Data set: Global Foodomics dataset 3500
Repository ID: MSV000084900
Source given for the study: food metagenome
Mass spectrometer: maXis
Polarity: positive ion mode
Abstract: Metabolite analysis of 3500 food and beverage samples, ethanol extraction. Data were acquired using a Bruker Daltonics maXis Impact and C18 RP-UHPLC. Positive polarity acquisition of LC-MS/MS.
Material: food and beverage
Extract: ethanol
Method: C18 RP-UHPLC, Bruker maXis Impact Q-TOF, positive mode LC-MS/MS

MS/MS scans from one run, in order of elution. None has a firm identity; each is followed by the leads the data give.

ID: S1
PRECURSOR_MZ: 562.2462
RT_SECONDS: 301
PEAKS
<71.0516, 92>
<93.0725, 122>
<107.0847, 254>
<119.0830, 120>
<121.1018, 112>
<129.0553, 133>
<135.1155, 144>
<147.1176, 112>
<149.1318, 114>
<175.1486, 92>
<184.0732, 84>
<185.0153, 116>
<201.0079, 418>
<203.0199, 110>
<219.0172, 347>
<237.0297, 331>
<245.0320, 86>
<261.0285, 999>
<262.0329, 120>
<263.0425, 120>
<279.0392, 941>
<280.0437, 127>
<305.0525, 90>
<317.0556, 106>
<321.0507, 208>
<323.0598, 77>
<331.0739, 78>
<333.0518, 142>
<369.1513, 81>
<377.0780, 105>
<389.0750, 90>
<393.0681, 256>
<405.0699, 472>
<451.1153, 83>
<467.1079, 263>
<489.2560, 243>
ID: Fragments with one fitting formula: 147.1176 C11H15+, 129.0553 C6H9O3+, 121.1018 C9H13+.

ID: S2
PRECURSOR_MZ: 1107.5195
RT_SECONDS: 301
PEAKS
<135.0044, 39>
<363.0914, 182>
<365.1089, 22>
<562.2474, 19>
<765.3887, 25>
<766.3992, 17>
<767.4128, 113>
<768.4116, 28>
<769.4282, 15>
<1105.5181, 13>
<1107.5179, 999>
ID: Tentatively Capsianoside ii, C=CC(C)(CCC=C(C)CCC=C(C)CCC=C(C)COC1OC(C)C(O)C(OC2OC(COC3OC(C)C(O)C(O)C3O)C(O)C(O)C2O)C1O)OC1OC(CO)C(O)C(O)C1OC1OC(CO)C(O)C(O)C1O or a related isomer (C50H84O25, [M+Na]+). This scan alone may not settle the call. Estimated probability 0.58.
Assigned peaks: m/z 1107.5179 C50H84NaO25+ (precursor) | m/z 765.3887 C34H62NaO17+ | m/z 365.1089 C14H21O11+ | m/z 363.0914 C12H20NaO11+
Chance of each structure for C50H84O25 [M+Na]+: Capsianoside ii, C=CC(C)(CCC=C(C)CCC=C(C)CCC=C(C)COC1OC(C)C(O)C(OC2OC(COC3OC(C)C(O)C(O)C3O)C(O)C(O)C2O)C1O)OC1OC(CO)C(O)C(O)C1OC1OC(CO)C(O)C(O)C1O 0.58 | C=CC(C)(CCC=C(C)CCC=C(C)CCC=C(C)COC1OC(COC2OC(C)C(O)C(O)C2O)C(OC2OC(C)C(O)C(O)C2O)C(O)C1O)OC1OC(CO)C(O)C(O)C1OC1OC(CO)C(O)C(O)C1O 0.10 | C=CC(C)(CCC=C(C)CCC=C(C)CCC=C(C)COC1OC(COC2OC(C)C(O)C(O)C2O)C(OC2OC(C)C(O)C(O)C2O)C(O)C1O)OC1OC(CO)C(OC2OC(CO)C(O)C(O)C2O)C(O)C1O 0.07 | C=CC(C)(CCC=C(CC)CCC=C(C)CCC=C(C)OC1OC(COC2OC(C)C(O)C(O)C2O)C(OC2OC(C)C(O)C(O)C2O)C(O)C1O)OC1OC(CO)C(OC2OC(CO)C(O)C(O)C2O)C(O)C1O 0.03 | something else 0.22

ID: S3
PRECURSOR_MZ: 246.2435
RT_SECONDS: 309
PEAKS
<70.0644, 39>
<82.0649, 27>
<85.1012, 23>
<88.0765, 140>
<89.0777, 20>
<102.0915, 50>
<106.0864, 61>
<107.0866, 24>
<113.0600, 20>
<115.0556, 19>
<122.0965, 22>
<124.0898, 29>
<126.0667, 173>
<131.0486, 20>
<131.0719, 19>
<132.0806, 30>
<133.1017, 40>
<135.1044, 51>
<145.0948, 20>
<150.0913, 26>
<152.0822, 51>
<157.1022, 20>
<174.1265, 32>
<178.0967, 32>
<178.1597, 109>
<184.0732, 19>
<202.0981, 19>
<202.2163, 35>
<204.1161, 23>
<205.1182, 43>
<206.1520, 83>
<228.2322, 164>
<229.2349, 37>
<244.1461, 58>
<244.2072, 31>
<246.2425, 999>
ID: Best ion formula, uncertain: C14H32NO2+.

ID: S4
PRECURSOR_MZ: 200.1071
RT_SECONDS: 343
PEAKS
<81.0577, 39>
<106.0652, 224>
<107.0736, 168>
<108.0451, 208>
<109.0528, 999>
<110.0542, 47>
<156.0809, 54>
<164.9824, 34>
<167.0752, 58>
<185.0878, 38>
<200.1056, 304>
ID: Tentatively 3-(4-methylanilino)phenol, Cc1ccc(Nc2cccc(O)c2)cc1 or a related isomer (C13H13NO, [M+H]+). Estimated probability 0.51.
Assigned peaks: m/z 200.1056 C13H14NO+ (precursor) | m/z 156.0809 C11H10N+ (loss of C2H4O) | m/z 109.0528 C6H7NO+• | m/z 108.0451 C6H6NO+ (loss of C7H8) | m/z 107.0736 C7H9N+• | m/z 106.0652 C7H8N+ (loss of C6H6O)

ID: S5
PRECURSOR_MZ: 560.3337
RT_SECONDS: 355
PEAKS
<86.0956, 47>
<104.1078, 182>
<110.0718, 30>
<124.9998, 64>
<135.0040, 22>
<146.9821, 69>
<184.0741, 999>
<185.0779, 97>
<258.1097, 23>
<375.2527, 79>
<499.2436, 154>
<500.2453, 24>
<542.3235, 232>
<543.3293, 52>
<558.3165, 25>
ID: Likely formula C28H50NO8P ([M+H]+, ion C28H51NO8P+). Estimated probability 0.97.
Assigned peaks: m/z 542.3235 C28H49NO7P+ (loss of H2O) | m/z 375.2527 C23H35O4+ | m/z 184.0741 C5H15NO4P+ | m/z 124.9998 C2H6O4P+ | m/z 104.1078 C5H14NO+

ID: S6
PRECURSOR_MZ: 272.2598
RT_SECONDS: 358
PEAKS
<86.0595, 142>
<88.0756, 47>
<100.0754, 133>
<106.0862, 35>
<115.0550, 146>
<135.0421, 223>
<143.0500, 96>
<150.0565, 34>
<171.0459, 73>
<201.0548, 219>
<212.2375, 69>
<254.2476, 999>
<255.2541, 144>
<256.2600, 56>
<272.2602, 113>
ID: Likely formula C16H33NO2 ([M+H]+, ion C16H34NO2+). Estimated probability 0.76.
Assigned peaks: m/z 272.2602 C16H34NO2+ (precursor) | m/z 254.2476 C16H32NO+ (loss of H2O) | m/z 212.2375 C14H30N+ (loss of C2H4O2) | m/z 100.0754 C5H10NO+ | m/z 88.0756 C4H10NO+ | m/z 86.0595 C4H8NO+
Chance of each structure for C16H33NO2 [M+H]+: CCCCCCCCCCCCN1CCOC(O)C1 (in silico) 0.11 | something else 0.89

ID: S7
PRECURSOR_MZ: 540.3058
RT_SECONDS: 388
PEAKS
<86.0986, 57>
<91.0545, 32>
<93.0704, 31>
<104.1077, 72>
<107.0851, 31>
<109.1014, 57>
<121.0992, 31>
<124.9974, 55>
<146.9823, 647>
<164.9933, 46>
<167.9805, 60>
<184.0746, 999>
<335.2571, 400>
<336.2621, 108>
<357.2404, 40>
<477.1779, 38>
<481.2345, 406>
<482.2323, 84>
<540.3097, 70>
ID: Best ion formula, uncertain: C26H48NNaO7P+. Estimated probability 0.63.
Assigned peaks: m/z 540.3097 C26H48NNaO7P+ (precursor) | m/z 481.2345 C23H39NaO7P+ (loss of C3H9N) | m/z 335.2571 C19H36NaO3+ | m/z 164.9933 C2H7NaO5P+ | m/z 146.9823 C2H5NaO4P+ | m/z 109.1014 C8H13+ | m/z 104.1077 C5H14NO+

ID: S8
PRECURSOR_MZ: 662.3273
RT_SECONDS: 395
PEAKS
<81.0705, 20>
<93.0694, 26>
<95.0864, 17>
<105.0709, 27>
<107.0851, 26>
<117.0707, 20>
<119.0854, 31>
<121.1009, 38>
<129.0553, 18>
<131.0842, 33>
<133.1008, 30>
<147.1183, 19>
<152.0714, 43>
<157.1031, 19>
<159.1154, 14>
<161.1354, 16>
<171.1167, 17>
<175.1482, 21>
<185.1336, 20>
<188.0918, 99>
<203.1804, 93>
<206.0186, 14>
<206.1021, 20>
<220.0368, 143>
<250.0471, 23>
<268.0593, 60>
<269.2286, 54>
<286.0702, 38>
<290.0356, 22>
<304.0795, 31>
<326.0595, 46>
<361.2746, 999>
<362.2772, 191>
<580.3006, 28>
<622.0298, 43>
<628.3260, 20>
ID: Likely formula C29H54NO12P ([M+Na]+, ion C29H54NNaO12P+). Another ion of the same compound would help confirm this. Estimated probability 0.90.
Assigned peaks: m/z 361.2746 C23H37O3+ | m/z 203.1804 C15H23+ | m/z 188.0918 C8H14NO4+ | m/z 152.0714 C8H10NO2+

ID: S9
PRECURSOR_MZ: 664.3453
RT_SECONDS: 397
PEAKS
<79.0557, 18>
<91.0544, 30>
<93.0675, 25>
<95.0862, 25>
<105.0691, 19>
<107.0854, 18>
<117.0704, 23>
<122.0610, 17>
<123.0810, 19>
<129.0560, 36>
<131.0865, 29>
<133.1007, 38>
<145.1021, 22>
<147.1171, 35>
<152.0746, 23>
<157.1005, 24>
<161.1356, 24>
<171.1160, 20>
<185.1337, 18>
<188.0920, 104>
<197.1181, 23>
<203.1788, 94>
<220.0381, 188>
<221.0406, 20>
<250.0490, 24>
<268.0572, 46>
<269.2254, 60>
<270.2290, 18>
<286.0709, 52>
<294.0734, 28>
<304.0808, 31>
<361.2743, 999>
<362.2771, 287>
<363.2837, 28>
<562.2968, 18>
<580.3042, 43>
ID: Likely formula C31H54NO12P ([M+H]+, ion C31H55NO12P+). Estimated probability 0.87.
Assigned peaks: m/z 580.3042 C30H47NO8P+ (loss of CH8O4) | m/z 361.2743 C23H37O3+ | m/z 286.0709 C15H12NO5+ | m/z 220.0381 C7H11NO5P+ | m/z 188.0920 C8H14NO4+
Chance of each structure for C31H54NO12P [M+H]+: CCCCCC=CCC=CCC=CCC=CCCCC(=O)OC(CO)COP(=O)(O)OCCNCC1(O)OCC(O)C(O)C1O (in silico) 0.15 | CCCCCC=CCC=CCC=CCC=CCCCC(=O)OCC(O)COP(=O)(O)OCCNCC1(O)OCC(O)C(O)C1O (in silico) 0.06 | something else 0.79

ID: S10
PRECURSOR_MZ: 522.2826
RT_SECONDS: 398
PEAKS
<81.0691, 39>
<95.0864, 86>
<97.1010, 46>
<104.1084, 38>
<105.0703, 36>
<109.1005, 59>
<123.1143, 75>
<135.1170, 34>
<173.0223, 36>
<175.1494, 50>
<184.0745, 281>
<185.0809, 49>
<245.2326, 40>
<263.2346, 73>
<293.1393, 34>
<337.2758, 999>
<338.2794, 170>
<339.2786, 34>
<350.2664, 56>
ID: Tentatively the lipid LPS 18:2 (C24H44NO9P, [M+H]+). Estimated probability 0.57.
Assigned peaks: m/z 337.2758 C21H37O3+ | m/z 185.0809 C9H13O4+ | m/z 184.0745 C5H15NO4P+ | m/z 175.1494 C13H19+ | m/z 109.1005 C8H13+ | m/z 97.1010 C7H13+ | m/z 95.0864 C7H11+

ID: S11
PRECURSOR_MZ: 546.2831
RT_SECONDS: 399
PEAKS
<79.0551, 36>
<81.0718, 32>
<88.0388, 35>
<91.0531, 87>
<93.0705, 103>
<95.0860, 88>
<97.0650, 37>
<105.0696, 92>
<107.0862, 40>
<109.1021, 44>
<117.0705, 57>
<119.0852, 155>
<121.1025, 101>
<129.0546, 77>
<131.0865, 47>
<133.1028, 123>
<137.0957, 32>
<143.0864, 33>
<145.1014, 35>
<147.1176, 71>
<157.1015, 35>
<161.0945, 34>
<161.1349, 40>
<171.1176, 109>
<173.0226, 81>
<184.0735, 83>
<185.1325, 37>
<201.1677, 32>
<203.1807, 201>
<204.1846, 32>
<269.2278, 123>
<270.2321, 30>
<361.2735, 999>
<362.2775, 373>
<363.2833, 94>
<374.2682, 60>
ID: Tentatively the lipid LPS 20:4 (C26H44NO9P, [M+H]+). Estimated probability 0.50.
Assigned peaks: m/z 361.2735 C23H37O3+ | m/z 269.2278 C20H29+ | m/z 203.1807 C15H23+ | m/z 184.0735 C5H15NO4P+ | m/z 171.1176 C13H15+ | m/z 147.1176 C11H15+ | m/z 131.0865 C10H11+ | m/z 129.0546 C6H9O3+ | m/z 119.0852 C9H11+ | m/z 117.0705 C9H9+ | m/z 109.1021 C8H13+ | m/z 105.0696 C8H9+ | m/z 95.0860 C7H11+ | m/z 93.0705 C7H9+

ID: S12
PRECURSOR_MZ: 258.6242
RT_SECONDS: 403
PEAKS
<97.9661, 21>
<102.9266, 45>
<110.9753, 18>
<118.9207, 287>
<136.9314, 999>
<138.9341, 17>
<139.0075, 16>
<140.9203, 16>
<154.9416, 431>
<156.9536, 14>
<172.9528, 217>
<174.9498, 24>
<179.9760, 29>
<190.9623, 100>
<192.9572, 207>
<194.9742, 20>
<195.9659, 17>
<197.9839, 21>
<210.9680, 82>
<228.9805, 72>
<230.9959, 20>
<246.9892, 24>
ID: Likely inorganic or metal-containing ion. Estimated probability 0.80.

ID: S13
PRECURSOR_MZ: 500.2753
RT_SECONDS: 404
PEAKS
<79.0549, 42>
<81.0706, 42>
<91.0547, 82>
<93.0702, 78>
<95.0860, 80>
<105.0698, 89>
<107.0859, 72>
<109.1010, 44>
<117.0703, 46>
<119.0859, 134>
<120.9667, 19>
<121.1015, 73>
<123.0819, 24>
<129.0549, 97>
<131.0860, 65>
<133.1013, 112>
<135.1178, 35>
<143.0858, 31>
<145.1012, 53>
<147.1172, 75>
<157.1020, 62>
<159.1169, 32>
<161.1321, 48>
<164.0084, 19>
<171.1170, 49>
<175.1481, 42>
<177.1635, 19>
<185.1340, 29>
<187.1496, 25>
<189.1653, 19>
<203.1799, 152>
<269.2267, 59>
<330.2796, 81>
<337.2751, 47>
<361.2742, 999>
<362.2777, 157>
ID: Best ion formula, uncertain: C28H34N7O2+. This scan alone may not settle the call. Some main peaks are unassigned, so the spectrum may be mixed.

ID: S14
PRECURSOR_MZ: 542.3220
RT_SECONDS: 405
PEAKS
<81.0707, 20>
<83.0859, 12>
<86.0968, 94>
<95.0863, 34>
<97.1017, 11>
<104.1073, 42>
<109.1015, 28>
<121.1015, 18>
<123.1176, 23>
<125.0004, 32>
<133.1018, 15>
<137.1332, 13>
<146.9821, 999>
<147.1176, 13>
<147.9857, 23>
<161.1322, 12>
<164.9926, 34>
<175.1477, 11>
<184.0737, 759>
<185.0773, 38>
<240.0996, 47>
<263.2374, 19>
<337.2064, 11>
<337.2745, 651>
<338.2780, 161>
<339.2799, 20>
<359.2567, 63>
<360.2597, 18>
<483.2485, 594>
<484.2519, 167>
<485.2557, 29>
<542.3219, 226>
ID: Likely formula C26H50NO7P ([M+Na]+, ion C26H50NNaO7P+). Likely class: Glycerophospholipids. Estimated probability 0.85.
Assigned peaks: m/z 542.3219 C26H50NNaO7P+ (precursor) | m/z 483.2485 C23H41NaO7P+ (loss of C3H9N) | m/z 359.2567 C21H36NaO3+ | m/z 337.2745 C21H37O3+ | m/z 146.9821 C2H5NaO4P+ | m/z 104.1073 C5H14NO+ | m/z 86.0968 C5H12N+

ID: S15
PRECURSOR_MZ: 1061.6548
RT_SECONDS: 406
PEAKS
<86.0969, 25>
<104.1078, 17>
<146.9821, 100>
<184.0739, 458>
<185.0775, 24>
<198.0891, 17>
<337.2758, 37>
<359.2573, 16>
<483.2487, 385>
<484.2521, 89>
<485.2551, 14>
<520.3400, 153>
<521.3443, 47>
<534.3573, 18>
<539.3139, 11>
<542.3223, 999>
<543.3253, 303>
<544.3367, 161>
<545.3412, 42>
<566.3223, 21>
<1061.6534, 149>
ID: Best ion formula, uncertain: C52H100N2NaO14P2+. Some main peaks are unassigned, so the spectrum may be mixed.

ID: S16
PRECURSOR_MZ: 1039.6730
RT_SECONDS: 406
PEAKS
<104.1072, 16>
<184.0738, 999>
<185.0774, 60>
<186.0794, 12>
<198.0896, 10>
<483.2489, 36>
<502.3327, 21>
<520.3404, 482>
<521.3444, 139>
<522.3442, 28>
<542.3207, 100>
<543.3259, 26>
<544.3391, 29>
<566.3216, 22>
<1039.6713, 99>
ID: Best ion formula, uncertain: C52H101N2O14P2+. Estimated probability 0.78.
Assigned peaks: m/z 1039.6713 C52H101N2O14P2+ (precursor) | m/z 184.0738 C5H15NO4P+
